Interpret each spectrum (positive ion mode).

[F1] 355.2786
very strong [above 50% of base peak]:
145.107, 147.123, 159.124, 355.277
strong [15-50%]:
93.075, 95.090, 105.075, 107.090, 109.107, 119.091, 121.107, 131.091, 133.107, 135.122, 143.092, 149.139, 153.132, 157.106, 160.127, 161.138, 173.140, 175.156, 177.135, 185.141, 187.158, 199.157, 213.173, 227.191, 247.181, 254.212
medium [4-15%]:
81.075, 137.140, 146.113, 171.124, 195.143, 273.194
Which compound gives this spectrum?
Ranked ion formulas (unconfirmed): C17H35N6O2+ 0.17. By mass alone: 149.139 C5H17N4O+. It comes off at 4.6 min.

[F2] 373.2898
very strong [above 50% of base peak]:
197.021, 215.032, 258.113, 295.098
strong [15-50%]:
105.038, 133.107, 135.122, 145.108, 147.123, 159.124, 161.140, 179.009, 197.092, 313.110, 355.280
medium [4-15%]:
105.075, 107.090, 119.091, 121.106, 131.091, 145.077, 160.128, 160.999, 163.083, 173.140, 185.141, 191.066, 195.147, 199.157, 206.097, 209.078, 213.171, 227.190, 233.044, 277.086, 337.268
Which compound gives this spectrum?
Mass differences fit H2O to 355.280. By mass alone: 161.140 C6H17N4O+. It comes off at 4.6 min.

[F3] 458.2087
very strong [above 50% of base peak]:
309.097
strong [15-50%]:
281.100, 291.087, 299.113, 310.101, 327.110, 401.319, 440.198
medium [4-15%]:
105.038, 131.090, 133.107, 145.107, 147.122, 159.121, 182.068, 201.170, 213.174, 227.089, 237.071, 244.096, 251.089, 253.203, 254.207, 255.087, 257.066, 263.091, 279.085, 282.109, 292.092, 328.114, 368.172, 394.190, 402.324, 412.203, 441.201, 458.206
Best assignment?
Ranked ion formulas (unconfirmed): C27H28N3O4+ 0.58. The first would be C27H27N3O4 as [M+H]+. Under C27H28N3O4+: fragment formulas: 440.198 C27H26N3O3+, 412.203 C26H26N3O2+, 394.190 C26H24N3O+, 327.110 C21H15N2O2+, 281.100 C21H13O+, 244.096 C14H14NO3+. Mass differences fit H2O to 440.198, CH2O2 + H2O to 394.190. It comes off at 4.7 min.

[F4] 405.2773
very strong [above 50% of base peak]:
369.255 [C23H33N2O2+ loss of 2 H2O]
strong [15-50%]:
97.068, 145.106, 183.122, 209.139, 227.150, 241.167, 268.191 [C15H26NO3+], 311.212 [C20H27N2O+ loss of C3H10O3], 333.232 [C23H29N2+ loss of H8O4], 351.244 [C23H31N2O+ loss of 3 H2O], 370.259, 405.278 [C23H37N2O4+ precursor]
medium [4-15%]:
107.090, 119.090, 125.100, 133.106, 147.123, 157.106, 159.123, 169.107, 171.121, 173.104, 175.118, 185.139, 199.154, 211.154, 213.134, 245.155 [C16H21O2+], 253.167, 255.183, 269.197, 273.194, 293.199, 352.248, 387.264 [C23H35N2O3+ loss of H2O]
Which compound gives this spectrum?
Ion formula probably C23H37N2O4+. It comes off at 4.7 min.

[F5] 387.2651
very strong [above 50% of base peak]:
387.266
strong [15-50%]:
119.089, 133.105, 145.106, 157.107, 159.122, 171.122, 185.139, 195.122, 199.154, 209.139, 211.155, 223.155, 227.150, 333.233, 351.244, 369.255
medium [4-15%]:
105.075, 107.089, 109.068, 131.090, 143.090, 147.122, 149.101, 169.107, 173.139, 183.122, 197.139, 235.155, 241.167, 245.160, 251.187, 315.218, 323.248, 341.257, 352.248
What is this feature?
Mass differences fit H2O to 369.255, 2 H2O to 351.244, CH2O2 to 341.257, 3 H2O to 333.233. It comes off at 4.8 min.

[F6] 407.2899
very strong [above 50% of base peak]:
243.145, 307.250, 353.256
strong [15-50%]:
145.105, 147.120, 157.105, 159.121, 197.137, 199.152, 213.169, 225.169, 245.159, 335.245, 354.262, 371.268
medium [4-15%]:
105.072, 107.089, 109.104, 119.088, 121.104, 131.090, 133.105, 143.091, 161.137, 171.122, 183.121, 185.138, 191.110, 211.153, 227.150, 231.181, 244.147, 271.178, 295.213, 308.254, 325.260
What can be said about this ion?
Mass differences fit 2 H2O to 371.268, 3 H2O to 353.256. It comes off at 4.9 min.

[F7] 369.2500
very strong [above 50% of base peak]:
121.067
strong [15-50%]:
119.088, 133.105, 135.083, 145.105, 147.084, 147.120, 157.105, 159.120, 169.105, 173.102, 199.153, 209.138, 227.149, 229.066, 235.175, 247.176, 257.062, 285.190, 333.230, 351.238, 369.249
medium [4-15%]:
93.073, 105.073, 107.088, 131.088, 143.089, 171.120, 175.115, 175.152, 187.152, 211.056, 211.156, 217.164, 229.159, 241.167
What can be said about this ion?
Mass differences fit H2O to 351.238, 2 H2O to 333.230. It comes off at 5.0 min.

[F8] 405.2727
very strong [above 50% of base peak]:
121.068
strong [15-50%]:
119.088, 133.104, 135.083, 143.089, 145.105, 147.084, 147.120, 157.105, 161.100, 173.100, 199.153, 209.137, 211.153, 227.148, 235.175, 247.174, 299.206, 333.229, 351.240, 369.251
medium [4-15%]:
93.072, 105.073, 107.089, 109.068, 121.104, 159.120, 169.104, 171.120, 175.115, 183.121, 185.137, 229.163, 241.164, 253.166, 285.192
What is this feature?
Mass differences fit 2 H2O to 369.251, 3 H2O to 351.240. It comes off at 5.0 min.

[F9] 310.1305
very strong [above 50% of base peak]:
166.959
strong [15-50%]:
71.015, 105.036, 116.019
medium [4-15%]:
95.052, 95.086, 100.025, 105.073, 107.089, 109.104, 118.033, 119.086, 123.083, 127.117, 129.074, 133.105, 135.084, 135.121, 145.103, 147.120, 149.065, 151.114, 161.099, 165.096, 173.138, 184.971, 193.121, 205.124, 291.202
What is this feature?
By mass alone: 123.083 C8H11O+, 71.015 C3H3O2+. It comes off at 5.0 min.

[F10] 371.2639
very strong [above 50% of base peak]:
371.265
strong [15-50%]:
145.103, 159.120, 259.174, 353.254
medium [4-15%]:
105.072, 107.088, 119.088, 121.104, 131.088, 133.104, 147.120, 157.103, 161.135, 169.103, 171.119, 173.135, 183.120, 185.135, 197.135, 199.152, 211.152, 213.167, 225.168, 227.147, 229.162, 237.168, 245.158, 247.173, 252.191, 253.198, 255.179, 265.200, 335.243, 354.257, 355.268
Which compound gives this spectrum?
Ranked ion formulas (unconfirmed): C21H39O3S+ 0.23. Mass differences fit H2O to 353.254, 2 H2O to 335.243. By mass alone: 107.088 C8H11+. It comes off at 5.2 min.

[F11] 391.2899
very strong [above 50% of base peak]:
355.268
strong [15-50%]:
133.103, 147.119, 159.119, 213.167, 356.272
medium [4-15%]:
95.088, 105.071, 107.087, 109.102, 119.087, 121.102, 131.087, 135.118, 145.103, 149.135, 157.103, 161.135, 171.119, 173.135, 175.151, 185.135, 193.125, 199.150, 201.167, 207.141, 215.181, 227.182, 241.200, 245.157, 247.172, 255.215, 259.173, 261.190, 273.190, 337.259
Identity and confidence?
Ranked ion formulas (unconfirmed): C21H43O4S+ 0.14. Mass differences fit 2 H2O to 355.268. By mass alone: 135.118 C10H15+, 121.102 C9H13+, 107.087 C8H11+. It comes off at 5.3 min.

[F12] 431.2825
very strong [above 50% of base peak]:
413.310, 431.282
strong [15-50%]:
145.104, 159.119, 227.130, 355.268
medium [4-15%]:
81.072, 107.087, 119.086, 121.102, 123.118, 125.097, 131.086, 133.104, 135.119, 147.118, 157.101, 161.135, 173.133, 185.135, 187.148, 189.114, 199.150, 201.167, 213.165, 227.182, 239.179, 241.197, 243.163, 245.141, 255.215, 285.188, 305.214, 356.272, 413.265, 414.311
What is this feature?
By mass alone: 123.118 C9H15+, 107.087 C8H11+, 81.072 C6H9+. It comes off at 5.3 min.

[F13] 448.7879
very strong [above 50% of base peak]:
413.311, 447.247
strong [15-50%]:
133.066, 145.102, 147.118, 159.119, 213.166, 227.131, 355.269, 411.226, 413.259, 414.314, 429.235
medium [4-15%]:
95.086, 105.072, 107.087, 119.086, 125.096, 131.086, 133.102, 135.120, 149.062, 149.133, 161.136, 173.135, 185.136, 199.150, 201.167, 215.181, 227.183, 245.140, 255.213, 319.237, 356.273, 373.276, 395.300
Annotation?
By mass alone: 107.087 C8H11+, 95.086 C7H11+. It comes off at 5.3 min.

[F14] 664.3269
very strong [above 50% of base peak]:
227.146 [C16H19O+], 609.261
strong [15-50%]:
169.103 [C13H13+], 185.135 [C14H17+], 287.168, 355.267 [C24H35O2+], 549.238 [C28H37O11+]
medium [4-15%]:
95.051 [C6H7O+], 121.067, 131.087 [C10H11+], 141.071 [C11H9+], 143.087 [C11H11+], 147.082 [C10H11O+], 157.102 [C12H13+], 167.088, 173.098 [C12H13O+], 181.104, 183.118 [C14H15+], 186.141, 209.134 [C16H17+], 228.149, 245.157 [C16H21O2+], 261.111 [C15H17O4+], 288.172, 337.109 [C20H17O5+], 337.256, 347.191, 353.105, 369.168, 407.210 [C22H31O7+], 429.192, 467.234, 489.215 [C19H37O14+], 527.253 [C26H39O11+]
Identity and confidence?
Ion formula probably C30H50NO15+. Another ion of the same compound would help confirm this. It comes off at 5.3 min.

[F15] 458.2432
very strong [above 50% of base peak]:
149.061 [C9H9O2+], 163.078
strong [15-50%]:
105.034 [C7H5O+]
medium [4-15%]:
107.087 [C8H11+], 125.098 [C8H13O+], 133.102 [C10H13+], 135.117 [C10H15+], 150.066, 151.069, 155.071 [C8H11O3+], 159.066 [C7H11O4+], 173.083, 193.086 [C11H13O3+], 227.129 [C12H19O4+], 233.080 [C13H13O4+], 243.087 [C11H15O6+], 255.164, 261.137, 309.085, 347.110, 455.238
What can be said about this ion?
Likely formula C22H32O9 ([M+NH4]+, ion C22H36NO9+). A better scan would help confirm this. It comes off at 5.4 min.

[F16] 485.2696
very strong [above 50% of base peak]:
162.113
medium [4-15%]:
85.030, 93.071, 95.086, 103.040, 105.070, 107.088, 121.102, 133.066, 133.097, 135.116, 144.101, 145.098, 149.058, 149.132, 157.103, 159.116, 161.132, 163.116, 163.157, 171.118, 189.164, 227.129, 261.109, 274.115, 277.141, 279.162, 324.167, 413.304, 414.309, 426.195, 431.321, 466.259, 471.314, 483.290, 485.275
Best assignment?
Mass differences fit C3H9N to 426.195. By mass alone: 163.157 C6H19N4O+, 121.102 C9H13+, 85.030 C4H5O2+. It comes off at 5.6 min.

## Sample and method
Organism or sample type: Homo sapiens
MS platform: maXis
Preparation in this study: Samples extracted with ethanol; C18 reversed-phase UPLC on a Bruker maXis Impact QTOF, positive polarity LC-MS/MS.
Clinical group: healthy late preterm infant
Method: C18 RP-UPLC maXis Impact positive mode
Material: feces
